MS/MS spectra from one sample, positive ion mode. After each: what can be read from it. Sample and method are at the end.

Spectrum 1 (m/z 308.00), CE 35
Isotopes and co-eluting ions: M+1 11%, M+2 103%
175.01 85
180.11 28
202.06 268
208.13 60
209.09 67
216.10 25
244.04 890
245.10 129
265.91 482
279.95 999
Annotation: Reads as inorganic or metal-containing ion. This scan alone may not settle the call. Estimated probability 0.78. Eluted at 5.9 min.

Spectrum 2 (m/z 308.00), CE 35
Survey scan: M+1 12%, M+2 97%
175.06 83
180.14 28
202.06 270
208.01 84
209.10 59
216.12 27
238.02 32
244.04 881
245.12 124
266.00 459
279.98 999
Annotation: Reads as inorganic or metal-containing ion. This scan alone may not settle the call. Estimated probability 0.78. Eluted at 6.0 min.

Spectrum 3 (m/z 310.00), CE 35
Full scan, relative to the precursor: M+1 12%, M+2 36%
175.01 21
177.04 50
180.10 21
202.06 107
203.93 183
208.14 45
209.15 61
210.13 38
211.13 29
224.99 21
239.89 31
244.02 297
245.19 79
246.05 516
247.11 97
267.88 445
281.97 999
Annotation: Reads as inorganic or metal-containing ion. This scan alone may not settle the call. Estimated probability 0.78. Eluted at 6.0 min.

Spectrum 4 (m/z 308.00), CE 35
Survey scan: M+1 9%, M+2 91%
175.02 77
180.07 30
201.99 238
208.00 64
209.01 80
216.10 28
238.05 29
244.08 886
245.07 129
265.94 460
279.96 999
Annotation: Reads as inorganic or metal-containing ion. This scan alone may not settle the call. Estimated probability 0.78. Eluted at 6.0 min.

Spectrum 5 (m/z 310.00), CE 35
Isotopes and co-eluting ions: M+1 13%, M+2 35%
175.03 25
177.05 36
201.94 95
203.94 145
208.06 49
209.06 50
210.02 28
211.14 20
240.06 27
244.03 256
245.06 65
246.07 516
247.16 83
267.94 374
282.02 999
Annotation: Reads as inorganic or metal-containing ion. This scan alone may not settle the call. Estimated probability 0.78. Eluted at 6.0 min.

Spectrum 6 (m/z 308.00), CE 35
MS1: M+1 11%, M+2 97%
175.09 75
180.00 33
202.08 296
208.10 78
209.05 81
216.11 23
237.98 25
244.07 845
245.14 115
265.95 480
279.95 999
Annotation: Reads as inorganic or metal-containing ion. This scan alone may not settle the call. Estimated probability 0.78. Eluted at 6.0 min.

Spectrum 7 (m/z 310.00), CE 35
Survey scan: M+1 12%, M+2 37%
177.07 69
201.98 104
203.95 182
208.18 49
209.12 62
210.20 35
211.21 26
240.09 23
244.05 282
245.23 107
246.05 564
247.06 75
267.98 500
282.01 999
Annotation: Reads as inorganic or metal-containing ion. This scan alone may not settle the call. Estimated probability 0.78. Eluted at 6.0 min.

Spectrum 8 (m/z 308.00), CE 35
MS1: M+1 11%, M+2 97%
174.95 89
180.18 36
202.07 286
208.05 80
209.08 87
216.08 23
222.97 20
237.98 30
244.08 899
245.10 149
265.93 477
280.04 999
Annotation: Reads as inorganic or metal-containing ion. This scan alone may not settle the call. Estimated probability 0.78. Eluted at 6.0 min.

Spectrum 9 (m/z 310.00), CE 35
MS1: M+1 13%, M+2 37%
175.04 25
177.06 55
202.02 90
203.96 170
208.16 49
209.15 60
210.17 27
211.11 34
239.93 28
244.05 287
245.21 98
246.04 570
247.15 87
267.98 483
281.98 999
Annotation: Reads as inorganic or metal-containing ion. This scan alone may not settle the call. Estimated probability 0.78. Eluted at 6.1 min.

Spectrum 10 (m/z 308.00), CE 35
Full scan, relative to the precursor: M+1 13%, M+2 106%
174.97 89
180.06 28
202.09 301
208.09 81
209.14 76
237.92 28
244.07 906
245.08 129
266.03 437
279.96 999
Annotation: Reads as inorganic or metal-containing ion. This scan alone may not settle the call. Estimated probability 0.78. Eluted at 6.1 min.

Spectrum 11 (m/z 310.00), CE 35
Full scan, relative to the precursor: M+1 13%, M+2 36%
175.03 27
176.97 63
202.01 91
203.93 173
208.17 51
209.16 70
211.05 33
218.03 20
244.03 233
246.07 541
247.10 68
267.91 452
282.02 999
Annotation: Reads as inorganic or metal-containing ion. This scan alone may not settle the call. Estimated probability 0.78. Eluted at 6.1 min.

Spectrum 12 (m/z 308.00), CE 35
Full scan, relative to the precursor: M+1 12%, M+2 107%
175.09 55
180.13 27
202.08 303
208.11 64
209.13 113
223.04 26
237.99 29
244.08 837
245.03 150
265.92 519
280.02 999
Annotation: Reads as inorganic or metal-containing ion. This scan alone may not settle the call. Estimated probability 0.78. Eluted at 6.1 min.

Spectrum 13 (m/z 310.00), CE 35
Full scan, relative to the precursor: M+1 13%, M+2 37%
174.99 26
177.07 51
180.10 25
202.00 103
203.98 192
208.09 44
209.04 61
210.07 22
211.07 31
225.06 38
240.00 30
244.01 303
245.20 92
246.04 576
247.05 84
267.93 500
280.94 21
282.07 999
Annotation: Reads as inorganic or metal-containing ion. This scan alone may not settle the call. Estimated probability 0.78. Eluted at 6.1 min.

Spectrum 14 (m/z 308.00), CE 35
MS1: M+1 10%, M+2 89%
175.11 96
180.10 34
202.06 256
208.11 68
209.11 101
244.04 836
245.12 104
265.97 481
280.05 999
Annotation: Reads as inorganic or metal-containing ion. This scan alone may not settle the call. Estimated probability 0.78. Eluted at 6.1 min.

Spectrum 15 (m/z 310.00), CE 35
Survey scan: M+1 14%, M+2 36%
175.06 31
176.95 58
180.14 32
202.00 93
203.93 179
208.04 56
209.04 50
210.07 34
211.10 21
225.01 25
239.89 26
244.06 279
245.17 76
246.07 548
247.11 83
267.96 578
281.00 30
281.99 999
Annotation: Reads as inorganic or metal-containing ion. This scan alone may not settle the call. Estimated probability 0.78. Eluted at 6.1 min.

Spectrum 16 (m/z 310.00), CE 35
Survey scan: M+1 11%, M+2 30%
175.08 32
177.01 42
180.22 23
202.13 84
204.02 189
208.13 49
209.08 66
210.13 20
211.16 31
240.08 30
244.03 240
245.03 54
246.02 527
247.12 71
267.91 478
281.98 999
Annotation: Reads as inorganic or metal-containing ion. This scan alone may not settle the call. Estimated probability 0.78. Eluted at 6.1 min.

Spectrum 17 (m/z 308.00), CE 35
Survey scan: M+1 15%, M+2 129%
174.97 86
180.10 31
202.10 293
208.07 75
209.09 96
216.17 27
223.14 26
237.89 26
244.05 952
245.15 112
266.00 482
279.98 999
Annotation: Reads as inorganic or metal-containing ion. This scan alone may not settle the call. Estimated probability 0.78. Eluted at 6.2 min.

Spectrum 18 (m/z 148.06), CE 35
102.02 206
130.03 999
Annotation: Tentative composition C5H10NO4+. This scan alone may not settle the call. Eluted at 6.2 min.

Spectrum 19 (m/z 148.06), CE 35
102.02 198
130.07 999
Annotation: Tentative composition C5H10NO4+. This scan alone may not settle the call. Eluted at 6.2 min.

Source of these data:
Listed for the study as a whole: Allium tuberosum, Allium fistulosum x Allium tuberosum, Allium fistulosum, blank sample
Mass spectrometer: LTQ-FT (Thermo Fisher Scientific)
Run details: cultivar: Nakamidori; tissue: leaf; organism: Allium fistulosum x Allium tuberosum
Dataset: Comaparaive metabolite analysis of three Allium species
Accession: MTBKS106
